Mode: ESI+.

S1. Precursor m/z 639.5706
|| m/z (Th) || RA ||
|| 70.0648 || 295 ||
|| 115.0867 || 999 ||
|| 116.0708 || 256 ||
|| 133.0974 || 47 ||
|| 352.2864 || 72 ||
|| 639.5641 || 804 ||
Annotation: Likely formula C38H74N2O5 ([M+H]+, ion C38H75N2O5+). Class: Carboxylic acids and derivatives. Estimated probability 1.00. Elutes at 1032 s.
Possible structures for C38H74N2O5 [M+H]+ (probability): CCCCCCCCCCCCCCCCC(=O)OC(CCCCCCCCCCCCC)CC(=O)NC(CCCN)C(=O)O (in silico): 0.08; CCCCCCCCCCCCCCCCC(=O)OC(CCCCCCCC)CCCCCCC(=O)NC(CCCN)C(=O)O: 0.03; CC(C)CCCCCCCCCCCCCC(=O)OC(CCCCCCCCCCC(C)C)CC(=O)NC(CCCN)C(=O)O (in silico): 0.03; other: 0.86
Assigned peaks: 639.5641 precursor; 133.0974 C5H13N2O2+; 116.0708 C5H10NO2+; 115.0867 C5H11N2O+; 70.0648 C4H8N+

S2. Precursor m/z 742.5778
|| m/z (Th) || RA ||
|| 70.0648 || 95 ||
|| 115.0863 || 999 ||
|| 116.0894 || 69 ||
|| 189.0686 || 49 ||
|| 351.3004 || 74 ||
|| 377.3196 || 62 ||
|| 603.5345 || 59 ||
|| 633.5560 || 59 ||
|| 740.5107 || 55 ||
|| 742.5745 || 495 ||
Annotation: By mass alone: 115.0863 C5H11N2O+, 70.0648 C4H8N+. Elutes at 1101 s.

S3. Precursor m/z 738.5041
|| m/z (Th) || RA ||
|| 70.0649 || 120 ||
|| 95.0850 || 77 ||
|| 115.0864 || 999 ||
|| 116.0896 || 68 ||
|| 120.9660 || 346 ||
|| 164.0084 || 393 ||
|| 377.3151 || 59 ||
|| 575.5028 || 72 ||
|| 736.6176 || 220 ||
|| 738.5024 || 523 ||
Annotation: Composition C39H74NNaO8P+; not identified further. Another ion of the same compound would help confirm this. Much of the strong signal is not assigned to this ion. Elutes at 1102 s.

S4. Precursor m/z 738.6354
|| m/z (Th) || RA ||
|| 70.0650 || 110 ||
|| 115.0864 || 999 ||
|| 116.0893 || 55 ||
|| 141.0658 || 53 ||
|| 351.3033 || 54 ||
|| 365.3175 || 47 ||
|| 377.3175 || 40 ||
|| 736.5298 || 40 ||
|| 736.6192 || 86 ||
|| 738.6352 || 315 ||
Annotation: By mass alone: 141.0658 C6H9N2O2+, 115.0864 C5H11N2O+, 70.0650 C4H8N+. Elutes at 1158 s.

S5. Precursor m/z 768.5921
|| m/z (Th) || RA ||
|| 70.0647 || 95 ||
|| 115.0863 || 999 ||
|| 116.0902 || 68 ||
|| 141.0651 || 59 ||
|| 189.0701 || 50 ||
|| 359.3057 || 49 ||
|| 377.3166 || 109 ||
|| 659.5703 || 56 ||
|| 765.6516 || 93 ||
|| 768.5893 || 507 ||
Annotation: By mass alone: 141.0651 C6H9N2O2+, 115.0863 C5H11N2O+, 70.0647 C4H8N+. Elutes at 1168 s.

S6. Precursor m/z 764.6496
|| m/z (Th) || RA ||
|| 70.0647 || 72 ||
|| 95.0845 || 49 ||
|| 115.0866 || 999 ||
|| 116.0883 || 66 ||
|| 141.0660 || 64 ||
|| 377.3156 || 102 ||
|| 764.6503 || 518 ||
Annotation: By mass alone: 141.0660 C6H9N2O2+, 115.0866 C5H11N2O+, 70.0647 C4H8N+. Elutes at 1185 s.

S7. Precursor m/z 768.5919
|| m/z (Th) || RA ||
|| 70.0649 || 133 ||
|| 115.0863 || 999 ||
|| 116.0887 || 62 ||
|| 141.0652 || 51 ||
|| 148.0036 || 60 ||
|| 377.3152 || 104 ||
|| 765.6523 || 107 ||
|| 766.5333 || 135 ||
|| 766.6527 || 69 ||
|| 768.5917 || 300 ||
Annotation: By mass alone: 141.0652 C6H9N2O2+, 115.0863 C5H11N2O+, 70.0649 C4H8N+. Elutes at 1196 s.

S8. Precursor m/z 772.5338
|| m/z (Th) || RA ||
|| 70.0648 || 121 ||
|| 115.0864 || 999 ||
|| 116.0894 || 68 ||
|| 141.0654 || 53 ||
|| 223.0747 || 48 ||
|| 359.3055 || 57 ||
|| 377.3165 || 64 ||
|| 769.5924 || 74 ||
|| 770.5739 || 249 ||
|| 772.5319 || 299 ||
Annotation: By mass alone: 141.0654 C6H9N2O2+, 115.0864 C5H11N2O+, 70.0648 C4H8N+. Elutes at 1200 s.

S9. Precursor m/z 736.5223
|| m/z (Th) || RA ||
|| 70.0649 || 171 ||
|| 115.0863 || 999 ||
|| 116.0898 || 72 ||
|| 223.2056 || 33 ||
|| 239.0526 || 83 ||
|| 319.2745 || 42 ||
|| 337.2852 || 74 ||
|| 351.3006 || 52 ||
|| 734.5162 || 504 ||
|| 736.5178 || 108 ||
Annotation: By mass alone: 115.0863 C5H11N2O+, 70.0649 C4H8N+. Elutes at 1206 s.

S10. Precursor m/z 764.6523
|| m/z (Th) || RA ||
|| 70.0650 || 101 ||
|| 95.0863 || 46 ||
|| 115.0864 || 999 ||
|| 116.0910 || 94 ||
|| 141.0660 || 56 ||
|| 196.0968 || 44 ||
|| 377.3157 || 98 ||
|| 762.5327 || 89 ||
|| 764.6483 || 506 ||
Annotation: By mass alone: 141.0660 C6H9N2O2+, 115.0864 C5H11N2O+, 70.0650 C4H8N+. Elutes at 1228 s.

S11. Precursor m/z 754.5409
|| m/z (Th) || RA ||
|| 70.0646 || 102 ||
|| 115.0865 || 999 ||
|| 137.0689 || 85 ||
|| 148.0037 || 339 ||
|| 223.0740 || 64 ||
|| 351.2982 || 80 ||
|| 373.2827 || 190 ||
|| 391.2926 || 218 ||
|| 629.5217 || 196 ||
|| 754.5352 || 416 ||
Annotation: By mass alone: 115.0865 C5H11N2O+, 70.0646 C4H8N+. Elutes at 1237 s.

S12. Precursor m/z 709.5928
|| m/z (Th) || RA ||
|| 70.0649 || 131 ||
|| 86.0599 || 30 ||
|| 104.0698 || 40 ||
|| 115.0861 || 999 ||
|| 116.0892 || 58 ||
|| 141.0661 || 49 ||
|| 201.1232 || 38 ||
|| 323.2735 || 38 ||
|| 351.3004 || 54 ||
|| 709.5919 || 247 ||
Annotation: By mass alone: 115.0861 C5H11N2O+, 70.0649 C4H8N+. Tentative formulas, best first: C45H77N2O4+ 0.08. Elutes at 1243 s.

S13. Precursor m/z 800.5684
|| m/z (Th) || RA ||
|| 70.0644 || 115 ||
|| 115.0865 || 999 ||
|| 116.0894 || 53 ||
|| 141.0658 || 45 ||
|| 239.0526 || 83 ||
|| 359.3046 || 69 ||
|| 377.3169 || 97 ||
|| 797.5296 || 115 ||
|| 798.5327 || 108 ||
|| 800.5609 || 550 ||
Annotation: By mass alone: 115.0865 C5H11N2O+, 70.0644 C4H8N+. Elutes at 1259 s.

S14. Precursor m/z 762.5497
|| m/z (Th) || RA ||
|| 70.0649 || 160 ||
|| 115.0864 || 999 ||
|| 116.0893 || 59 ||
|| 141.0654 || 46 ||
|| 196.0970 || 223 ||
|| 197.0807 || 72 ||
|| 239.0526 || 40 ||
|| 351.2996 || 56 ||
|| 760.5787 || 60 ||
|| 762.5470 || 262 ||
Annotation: By mass alone: 115.0864 C5H11N2O+, 70.0649 C4H8N+. Elutes at 1290 s.

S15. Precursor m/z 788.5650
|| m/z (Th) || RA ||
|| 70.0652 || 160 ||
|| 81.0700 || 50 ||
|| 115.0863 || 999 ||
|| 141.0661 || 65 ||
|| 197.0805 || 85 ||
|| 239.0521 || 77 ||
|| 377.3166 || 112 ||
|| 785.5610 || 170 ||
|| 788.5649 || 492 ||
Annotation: By mass alone: 141.0661 C6H9N2O2+, 115.0863 C5H11N2O+, 70.0652 C4H8N+. Elutes at 1293 s.

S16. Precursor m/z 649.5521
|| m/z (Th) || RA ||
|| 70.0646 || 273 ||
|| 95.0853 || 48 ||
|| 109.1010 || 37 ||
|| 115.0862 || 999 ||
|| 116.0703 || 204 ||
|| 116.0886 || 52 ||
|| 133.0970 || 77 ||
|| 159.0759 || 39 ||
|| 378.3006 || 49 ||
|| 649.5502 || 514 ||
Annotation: Tentatively CCCCCCC=CCCCCCCCC(=O)OC(C=CCCCCCCCC)CCCCCCC(=O)NC(CCCN)C(=O)O or a related isomer (C39H72N2O5, [M+H]+). Class: Carboxylic acids and derivatives. Estimated probability 0.52. Elutes at 1299 s.
Possible structures for C39H72N2O5 [M+H]+ (probability): CCCCCCC=CCCCCCCCC(=O)OC(C=CCCCCCCCC)CCCCCCC(=O)NC(CCCN)C(=O)O: 0.28; other: 0.72
Assigned peaks: 649.5502 precursor; 378.3006 C23H40NO3+; 133.0970 C5H13N2O2+; 116.0703 C5H10NO2+; 115.0862 C5H11N2O+; 95.0853 C7H11+; 70.0646 C4H8N+

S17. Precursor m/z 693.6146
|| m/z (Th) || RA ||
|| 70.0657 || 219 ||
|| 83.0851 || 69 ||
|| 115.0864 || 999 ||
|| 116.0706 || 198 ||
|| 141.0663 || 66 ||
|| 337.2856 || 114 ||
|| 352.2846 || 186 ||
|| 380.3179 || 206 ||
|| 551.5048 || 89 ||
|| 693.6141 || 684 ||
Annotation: Likely formula C42H80N2O5 ([M+H]+, ion C42H81N2O5+). Class: Carboxylic acids and derivatives. Estimated probability 0.93. Elutes at 1327 s.
Possible structures for C42H80N2O5 [M+H]+ (probability): CCCCCCCCC=CCCCCCCCCCCCC(=O)OC(CCCCCCC)CCCCCCC(=O)NC(CCCN)C(=O)O: 0.16; CCCCCCCCC=CCCCC(CCCCCCCC(=O)NC(CCCN)C(=O)O)OC(=O)CCCCCCCCCCCCCC: 0.09; CCCCCCCCCC=CCCCCCCCCCC(=O)OC(CCCCCCCC)CCCCCCC(=O)NC(CCCN)C(=O)O: 0.03; other: 0.72
Assigned peaks: 693.6141 precursor; 551.5048 C35H67O4+; 380.3179 C26H40N2+•; 352.2846 C21H38NO3+; 337.2856 C20H37N2O2+; 141.0663 C6H9N2O2+; 116.0706 C5H10NO2+; 115.0864 C5H11N2O+; 83.0851 C6H11+; 70.0657 C4H8N+

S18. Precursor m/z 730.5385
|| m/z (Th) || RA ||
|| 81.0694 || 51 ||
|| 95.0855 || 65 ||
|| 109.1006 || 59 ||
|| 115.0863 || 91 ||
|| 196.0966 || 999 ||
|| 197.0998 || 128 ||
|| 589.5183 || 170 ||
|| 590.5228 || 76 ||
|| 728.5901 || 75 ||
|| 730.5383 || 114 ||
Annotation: Likely formula C40H76NO8P ([M+H]+, ion C40H77NO8P+). Class: Glycerophospholipids. Estimated probability 0.81. Elutes at 1338 s.
Assigned peaks: 730.5383 precursor; 589.5183 C38H69O4+; 196.0966 C10H14NO3+; 109.1006 C8H13+; 95.0855 C7H11+; 81.0694 C6H9+

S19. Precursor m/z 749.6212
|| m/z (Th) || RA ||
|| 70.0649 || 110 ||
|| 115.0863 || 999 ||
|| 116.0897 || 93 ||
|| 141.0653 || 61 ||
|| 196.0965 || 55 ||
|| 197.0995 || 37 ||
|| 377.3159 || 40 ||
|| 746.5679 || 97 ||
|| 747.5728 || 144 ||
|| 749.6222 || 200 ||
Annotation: By mass alone: 141.0653 C6H9N2O2+, 115.0863 C5H11N2O+, 70.0649 C4H8N+. Elutes at 1338 s.

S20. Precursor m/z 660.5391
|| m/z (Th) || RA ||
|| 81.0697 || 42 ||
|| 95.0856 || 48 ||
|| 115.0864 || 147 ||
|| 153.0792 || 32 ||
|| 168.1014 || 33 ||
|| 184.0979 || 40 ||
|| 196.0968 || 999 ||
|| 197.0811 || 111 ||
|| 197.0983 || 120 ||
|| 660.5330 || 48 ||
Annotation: Ion formula probably C44H70NO3+. Estimated probability 0.62. Elutes at 1400 s.
Possible structures for C44H69NO3 [M+H]+ (probability): COc1c(C)c(CC=C(C)CCC=C(C)CCC=C(C)CCC=C(C)CCC=C(C)CCC=C(C)CCC=C(C)C)c(O)c(OC)c1N (in silico): 0.10; CNc1c(O)c(C)c(CC=C(C)CCC=C(C)CCC=C(C)CCC=C(C)CCC=C(C)CCC=C(C)CCC=C(C)C)c(O)c1OC (in silico): 0.05; other: 0.85
Assigned peaks: 660.5330 precursor; 196.0968 C10H14NO3+; 95.0856 C7H11+; 81.0697 C6H9+

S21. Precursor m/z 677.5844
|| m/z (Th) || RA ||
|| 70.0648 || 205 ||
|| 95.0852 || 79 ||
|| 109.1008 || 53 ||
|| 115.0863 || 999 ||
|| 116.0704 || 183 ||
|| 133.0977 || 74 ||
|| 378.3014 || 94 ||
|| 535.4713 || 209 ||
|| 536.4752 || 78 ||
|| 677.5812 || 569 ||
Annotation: Tentatively CCCCCC=CCC=CCCCCCCCCCC(=O)OC(CCCCCCCC)CCCCCCC(=O)NC(CCCN)C(=O)O or a related isomer (C41H76N2O5, [M+H]+). Estimated probability 0.52. Elutes at 1412 s.
Possible structures for C41H76N2O5 [M+H]+ (probability): CCCCCCCCC=CCCCCCCCC(=O)OC(C=CCCCCCCCC)CCCCCCC(=O)NC(CCCN)C(=O)O: 0.18; CCCCCC=CCC=CCCCCCCCC(=O)OC(CCCCCCCCC)CCCCCCCC(=O)NC(CCCN)C(=O)O: 0.06; CCCCCC=CCC=CCCCCCCCCCC(=O)OC(CCCCCCCC)CCCCCCC(=O)NC(CCCN)C(=O)O: 0.04; CCCCCCC=CCC=CCCCCCCCC(=O)OC(CCCCCCCC)CCCCCCCC(=O)NC(CCCN)C(=O)O: 0.04; CCCCCCC=CCC=CCCCCCCCCCC(=O)OC(CCCCCCC)CCCCCCC(=O)NC(CCCN)C(=O)O: 0.04; other: 0.64
Assigned peaks: 677.5812 precursor; 535.4713 C34H63O4+; 378.3014 C23H40NO3+; 133.0977 C5H13N2O2+; 116.0704 C5H10NO2+; 115.0863 C5H11N2O+; 109.1008 C8H13+; 95.0852 C7H11+; 70.0648 C4H8N+

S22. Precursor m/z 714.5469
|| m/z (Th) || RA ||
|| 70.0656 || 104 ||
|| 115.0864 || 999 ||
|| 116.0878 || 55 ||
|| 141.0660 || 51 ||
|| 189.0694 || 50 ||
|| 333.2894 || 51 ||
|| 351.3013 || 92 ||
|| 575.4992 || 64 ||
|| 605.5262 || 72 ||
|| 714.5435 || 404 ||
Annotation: By mass alone: 141.0660 C6H9N2O2+, 115.0864 C5H11N2O+, 70.0656 C4H8N+. Elutes at 1432 s.

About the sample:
Organism or sample type: Vibrio coralliilyticus
Mass spectrometer: impact II
Study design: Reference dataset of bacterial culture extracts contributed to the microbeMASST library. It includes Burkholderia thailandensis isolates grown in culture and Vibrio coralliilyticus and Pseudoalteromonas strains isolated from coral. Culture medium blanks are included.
Material: bacterial culture from coral isolate
Extract: fresh (wet) material
